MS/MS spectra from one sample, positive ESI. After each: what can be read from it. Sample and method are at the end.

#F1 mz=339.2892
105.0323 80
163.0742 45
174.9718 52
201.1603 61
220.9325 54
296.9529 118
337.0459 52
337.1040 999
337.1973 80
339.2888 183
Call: Tentative composition C21H39O3+. This scan alone may not settle the call. Much of the strong signal is not assigned to this ion. RT 444 s.

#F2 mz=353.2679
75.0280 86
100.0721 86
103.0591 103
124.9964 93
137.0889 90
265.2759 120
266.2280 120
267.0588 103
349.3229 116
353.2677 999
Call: Tentative composition C21H37O4+. This scan alone may not settle the call. RT 418 s.

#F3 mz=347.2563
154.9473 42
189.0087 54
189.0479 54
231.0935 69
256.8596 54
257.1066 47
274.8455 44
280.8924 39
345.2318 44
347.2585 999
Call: Tentative composition C22H35O3+. This scan alone may not settle the call. RT 441 s.

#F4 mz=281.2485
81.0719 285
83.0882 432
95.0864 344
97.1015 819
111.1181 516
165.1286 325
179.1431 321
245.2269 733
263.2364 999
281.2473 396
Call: C18H33O2+; most likely C18H32O2 as [M+H]+. No structure assigned. Class: Fatty Acyls. Estimated probability 0.83. RT 430 s.
Peak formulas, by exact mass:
- 95.0864 = C7H11+
- 97.1015 = C7H13+
- 111.1181 = C8H15+
- 165.1286 = C11H17O+
- 179.1431 = C12H19O+
- 245.2269 = C18H29+ (2 H2O lost)
- 263.2364 = C18H31O+ (H2O lost)
- 281.2473 = C18H33O2+ precursor

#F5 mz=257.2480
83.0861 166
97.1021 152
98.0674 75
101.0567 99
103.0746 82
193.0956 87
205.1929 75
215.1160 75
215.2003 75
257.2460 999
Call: C16H33O2+; most likely C16H32O2 as [M+H]+. No structure assigned. RT 448 s.

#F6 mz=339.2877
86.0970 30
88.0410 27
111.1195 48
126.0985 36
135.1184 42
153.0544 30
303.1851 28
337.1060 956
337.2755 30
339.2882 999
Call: Tentative composition C21H39O3+. This scan alone may not settle the call. RT 445 s.

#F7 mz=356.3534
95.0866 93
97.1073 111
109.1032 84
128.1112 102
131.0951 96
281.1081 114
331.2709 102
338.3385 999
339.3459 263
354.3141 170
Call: Ion formula C22H46NO2+; adduct and structure open. RT 420 s.

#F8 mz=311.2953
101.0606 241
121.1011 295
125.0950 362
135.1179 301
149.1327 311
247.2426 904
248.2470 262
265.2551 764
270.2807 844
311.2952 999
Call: C20H39O2+; most likely C20H38O2 as [M+H]+. No structure assigned. RT 450 s.

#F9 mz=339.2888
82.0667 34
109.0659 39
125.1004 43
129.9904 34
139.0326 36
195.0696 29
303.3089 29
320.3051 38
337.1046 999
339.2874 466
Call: Tentative composition C21H39O3+. This scan alone may not settle the call. RT 444 s.

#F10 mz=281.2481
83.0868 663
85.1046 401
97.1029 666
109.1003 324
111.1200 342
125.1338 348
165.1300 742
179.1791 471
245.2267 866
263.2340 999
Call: Ion formula C18H33O2+; adduct and structure open. This scan alone may not settle the call. RT 430 s.

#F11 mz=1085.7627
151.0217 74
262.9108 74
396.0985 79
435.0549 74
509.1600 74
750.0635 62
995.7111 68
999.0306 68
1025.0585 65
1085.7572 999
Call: Tentative composition C54H110NaO19+. Another ion of the same compound would help confirm this. RT 414 s.

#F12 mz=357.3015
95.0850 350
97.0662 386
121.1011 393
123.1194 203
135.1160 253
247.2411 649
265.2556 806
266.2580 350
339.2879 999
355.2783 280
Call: Ion formula C21H41O4+; adduct and structure open. RT 425 s.

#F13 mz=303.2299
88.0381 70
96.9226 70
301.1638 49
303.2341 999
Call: Tentative composition C20H31O2+. This scan alone may not settle the call. RT 431 s.

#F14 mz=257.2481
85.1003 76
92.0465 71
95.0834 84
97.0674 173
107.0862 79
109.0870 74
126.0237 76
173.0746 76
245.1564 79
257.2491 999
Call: Tentative composition C16H33O2+. RT 450 s.

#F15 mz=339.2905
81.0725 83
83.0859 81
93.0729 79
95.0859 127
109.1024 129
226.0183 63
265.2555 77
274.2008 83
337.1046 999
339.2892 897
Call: Ion formula C21H39O3+; adduct and structure open. This scan alone may not settle the call. RT 426 s.

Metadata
Organism or sample type: Homo sapiens
Acquired on: impact
This injection: method: C18 reverse phase, ESI positive, Maxis Impact HD; clinical group: healthy; material: feces; extract: ethanol-water (9:1); time: day 18
Project: Malawi Legume Study
Accession: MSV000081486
